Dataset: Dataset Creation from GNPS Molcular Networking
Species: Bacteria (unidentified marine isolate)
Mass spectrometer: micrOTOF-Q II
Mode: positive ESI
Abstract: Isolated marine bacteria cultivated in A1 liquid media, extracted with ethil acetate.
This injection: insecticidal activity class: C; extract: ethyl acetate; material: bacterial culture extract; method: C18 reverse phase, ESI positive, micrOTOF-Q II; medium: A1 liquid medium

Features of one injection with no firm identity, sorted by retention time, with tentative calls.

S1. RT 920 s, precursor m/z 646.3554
strong (>30%): 298.1736 461.2505 628.3417 [C31H46N7O7+ (H2O lost)]
medium (5-30%): 113.0730 270.1862 271.1577 [C8H23N4O6+] 280.1627 299.1885 318.1850 443.2452 462.2481 463.2507 585.3357 [C30H45N6O6+ (CH3NO2 lost)] 629.3597 646.3477 [C31H48N7O8+ precursor]
weak (<5%): 114.0588 288.1651 288.2954 289.1604 297.8091 312.1935 315.0385 316.1551 317.1572 350.1769 359.1671 444.2476 446.4843 469.8790 504.2839 533.2742 539.1113 570.2352 586.3557 603.3440 [C30H47N6O7+ (HNCO lost)] 630.3538
Identity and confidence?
Ion formula probably C31H48N7O8+.

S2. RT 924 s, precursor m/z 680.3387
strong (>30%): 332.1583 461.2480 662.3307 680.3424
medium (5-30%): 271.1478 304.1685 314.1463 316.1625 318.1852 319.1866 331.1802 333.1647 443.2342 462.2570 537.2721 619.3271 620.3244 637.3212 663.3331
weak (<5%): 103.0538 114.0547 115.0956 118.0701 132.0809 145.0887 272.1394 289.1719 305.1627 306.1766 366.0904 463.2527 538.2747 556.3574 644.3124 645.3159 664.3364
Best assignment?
Ranked ion formulas (unconfirmed): C45H46NO5+ 0.41. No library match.

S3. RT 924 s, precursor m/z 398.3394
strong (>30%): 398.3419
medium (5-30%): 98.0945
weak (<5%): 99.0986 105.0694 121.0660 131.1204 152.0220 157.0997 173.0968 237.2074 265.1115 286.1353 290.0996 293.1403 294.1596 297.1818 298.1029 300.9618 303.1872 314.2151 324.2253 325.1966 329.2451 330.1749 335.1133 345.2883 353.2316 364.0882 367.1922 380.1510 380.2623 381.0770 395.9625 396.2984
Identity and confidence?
Fragments with one fitting formula: 98.0945 C6H12N+. Ranked ion formulas (unconfirmed): C27H44NO+ 0.27; C22H44N3O3+ 0.11. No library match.
